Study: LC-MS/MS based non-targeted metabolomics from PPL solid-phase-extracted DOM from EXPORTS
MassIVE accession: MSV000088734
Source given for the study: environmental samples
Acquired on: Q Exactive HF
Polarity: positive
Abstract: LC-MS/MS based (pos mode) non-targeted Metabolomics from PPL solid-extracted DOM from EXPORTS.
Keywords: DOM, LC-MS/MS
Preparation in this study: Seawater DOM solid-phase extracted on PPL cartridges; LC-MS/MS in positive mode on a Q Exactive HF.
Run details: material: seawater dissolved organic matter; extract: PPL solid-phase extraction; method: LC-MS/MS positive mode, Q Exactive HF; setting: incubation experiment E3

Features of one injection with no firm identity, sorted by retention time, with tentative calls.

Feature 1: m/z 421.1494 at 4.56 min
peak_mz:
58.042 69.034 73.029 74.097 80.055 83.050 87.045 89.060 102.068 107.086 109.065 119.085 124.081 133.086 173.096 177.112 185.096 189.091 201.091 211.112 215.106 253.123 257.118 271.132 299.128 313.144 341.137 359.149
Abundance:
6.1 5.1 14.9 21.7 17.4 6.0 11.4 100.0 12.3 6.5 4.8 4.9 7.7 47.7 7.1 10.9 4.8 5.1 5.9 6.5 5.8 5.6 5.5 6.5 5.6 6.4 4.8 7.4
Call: Fragments: 133.086 C6H13O3+, 89.060 C4H9O2+. Likely formula C21H24O9 ([M+H]+, ion C21H25O9+).

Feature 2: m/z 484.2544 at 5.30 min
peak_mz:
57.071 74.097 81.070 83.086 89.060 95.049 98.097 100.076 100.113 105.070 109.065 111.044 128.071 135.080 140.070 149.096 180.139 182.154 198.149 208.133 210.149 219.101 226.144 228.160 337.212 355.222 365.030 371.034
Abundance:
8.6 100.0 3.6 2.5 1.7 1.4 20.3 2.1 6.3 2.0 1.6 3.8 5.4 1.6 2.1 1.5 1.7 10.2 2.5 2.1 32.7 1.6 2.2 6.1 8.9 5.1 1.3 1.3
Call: Tentative composition C24H38NO9+. This spectrum alone may not be enough to confirm it.

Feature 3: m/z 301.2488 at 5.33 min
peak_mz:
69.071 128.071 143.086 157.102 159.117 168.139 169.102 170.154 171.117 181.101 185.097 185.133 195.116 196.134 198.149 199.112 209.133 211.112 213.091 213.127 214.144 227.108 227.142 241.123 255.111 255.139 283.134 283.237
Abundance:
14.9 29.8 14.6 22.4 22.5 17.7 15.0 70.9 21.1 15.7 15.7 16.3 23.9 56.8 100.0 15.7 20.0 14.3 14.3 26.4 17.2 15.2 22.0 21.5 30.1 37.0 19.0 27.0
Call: Likely formula C16H32N2O3 ([M+H]+, ion C16H33N2O3+).

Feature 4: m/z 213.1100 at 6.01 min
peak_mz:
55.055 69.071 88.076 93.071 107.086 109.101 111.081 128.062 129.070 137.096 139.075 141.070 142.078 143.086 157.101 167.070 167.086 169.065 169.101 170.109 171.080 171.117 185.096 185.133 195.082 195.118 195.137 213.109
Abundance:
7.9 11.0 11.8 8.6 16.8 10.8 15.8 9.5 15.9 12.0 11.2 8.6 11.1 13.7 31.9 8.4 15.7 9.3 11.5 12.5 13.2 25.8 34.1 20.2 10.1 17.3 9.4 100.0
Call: The ion is C9H18NaO4+. Another ion of the same compound would help confirm this.

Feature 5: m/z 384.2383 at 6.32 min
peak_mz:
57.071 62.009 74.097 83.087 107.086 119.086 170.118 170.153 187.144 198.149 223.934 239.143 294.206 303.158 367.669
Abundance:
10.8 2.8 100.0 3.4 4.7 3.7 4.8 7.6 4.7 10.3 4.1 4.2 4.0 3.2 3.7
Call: Main product ions: 198.149 C11H20NO2+, 74.097 C4H12N+, 57.071 C4H9+. Tentative composition C20H34NO6+.

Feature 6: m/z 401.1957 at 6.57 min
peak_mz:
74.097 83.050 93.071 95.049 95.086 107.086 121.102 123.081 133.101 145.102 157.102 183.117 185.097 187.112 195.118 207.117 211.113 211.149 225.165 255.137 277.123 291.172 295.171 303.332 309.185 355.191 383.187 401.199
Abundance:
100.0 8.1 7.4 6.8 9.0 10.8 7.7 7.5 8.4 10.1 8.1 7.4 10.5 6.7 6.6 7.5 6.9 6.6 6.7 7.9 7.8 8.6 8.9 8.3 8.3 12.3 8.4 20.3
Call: Fragment formulas: 355.191 C22H27O4+, 295.171 C20H23O2+, 185.097 C13H13O+, 145.102 C11H13+, 107.086 C8H11+, 95.086 C7H11+. Tentative composition C23H29O6+. Much of the strong signal is not assigned to this ion.

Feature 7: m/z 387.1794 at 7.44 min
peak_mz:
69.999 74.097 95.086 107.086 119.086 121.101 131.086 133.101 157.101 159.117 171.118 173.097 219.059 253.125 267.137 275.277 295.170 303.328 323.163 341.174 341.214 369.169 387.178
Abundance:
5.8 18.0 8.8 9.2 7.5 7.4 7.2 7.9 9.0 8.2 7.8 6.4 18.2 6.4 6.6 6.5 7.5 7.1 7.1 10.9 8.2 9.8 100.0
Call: Likely formula C20H28O6 ([M+Na]+, ion C20H28NaO6+). Another ion of the same compound would help confirm this.

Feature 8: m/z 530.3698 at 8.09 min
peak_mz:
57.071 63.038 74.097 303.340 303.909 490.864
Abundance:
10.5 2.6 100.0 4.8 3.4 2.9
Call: Tentative composition C28H52NO8+. Another ion of the same compound would help confirm this.

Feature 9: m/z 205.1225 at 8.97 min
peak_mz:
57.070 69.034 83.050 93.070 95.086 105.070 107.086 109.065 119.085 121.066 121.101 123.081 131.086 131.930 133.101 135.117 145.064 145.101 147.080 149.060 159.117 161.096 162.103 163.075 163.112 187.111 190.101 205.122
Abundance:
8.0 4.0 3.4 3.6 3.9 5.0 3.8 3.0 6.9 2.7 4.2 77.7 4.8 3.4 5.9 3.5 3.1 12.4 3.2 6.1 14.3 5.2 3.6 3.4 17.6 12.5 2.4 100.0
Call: The ion is C13H17O2+. This scan alone may not settle the call.

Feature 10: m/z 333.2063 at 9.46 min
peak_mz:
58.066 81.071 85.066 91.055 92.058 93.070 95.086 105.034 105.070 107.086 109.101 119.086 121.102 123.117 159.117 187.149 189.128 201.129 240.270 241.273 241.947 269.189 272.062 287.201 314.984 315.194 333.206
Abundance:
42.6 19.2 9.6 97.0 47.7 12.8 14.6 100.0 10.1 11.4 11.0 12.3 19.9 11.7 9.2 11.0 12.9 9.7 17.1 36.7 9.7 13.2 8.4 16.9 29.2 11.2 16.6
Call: Peaks explained: 287.201 C19H27O2+, 121.102 C9H13+, 105.034 C7H5O+, 95.086 C7H11+, 91.055 C7H7+, 81.071 C6H9+. Likely formula C20H28O4 ([M+H]+, ion C20H29O4+).

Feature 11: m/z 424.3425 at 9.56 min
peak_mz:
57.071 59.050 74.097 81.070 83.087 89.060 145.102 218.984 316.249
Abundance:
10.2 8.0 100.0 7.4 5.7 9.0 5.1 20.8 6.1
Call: Tentative composition C25H46NO4+.

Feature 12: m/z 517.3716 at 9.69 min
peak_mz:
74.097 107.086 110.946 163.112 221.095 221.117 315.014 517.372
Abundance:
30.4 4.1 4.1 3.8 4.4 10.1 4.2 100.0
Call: Tentative composition C26H54NaO8+. Another ion of the same compound would help confirm this.

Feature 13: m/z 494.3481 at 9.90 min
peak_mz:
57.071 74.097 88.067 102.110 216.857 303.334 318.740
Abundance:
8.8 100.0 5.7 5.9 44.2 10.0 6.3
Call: Fragments with one fitting formula: 74.097 C4H12N+, 57.071 C4H9+.

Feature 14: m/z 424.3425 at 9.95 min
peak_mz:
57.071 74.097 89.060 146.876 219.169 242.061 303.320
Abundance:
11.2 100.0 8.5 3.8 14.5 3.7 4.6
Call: Peaks explained: 74.097 C4H12N+, 57.071 C4H9+. Tentative composition C25H46NO4+.

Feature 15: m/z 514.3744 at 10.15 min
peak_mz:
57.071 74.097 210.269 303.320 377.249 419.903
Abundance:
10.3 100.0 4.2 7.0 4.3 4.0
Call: Tentative composition C28H52NO7+. Another ion of the same compound would help confirm this.

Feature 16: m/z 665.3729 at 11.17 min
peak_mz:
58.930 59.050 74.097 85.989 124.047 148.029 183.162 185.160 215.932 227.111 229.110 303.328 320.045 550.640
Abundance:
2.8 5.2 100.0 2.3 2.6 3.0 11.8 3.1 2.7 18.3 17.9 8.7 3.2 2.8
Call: Fragments with one fitting formula: 74.097 C4H12N+, 59.050 C3H7O+.

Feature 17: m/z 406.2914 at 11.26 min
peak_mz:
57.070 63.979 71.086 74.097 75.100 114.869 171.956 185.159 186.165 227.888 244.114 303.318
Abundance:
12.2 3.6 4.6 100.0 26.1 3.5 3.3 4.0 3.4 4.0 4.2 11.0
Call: Fragments with one fitting formula: 74.097 C4H12N+, 57.070 C4H9+.
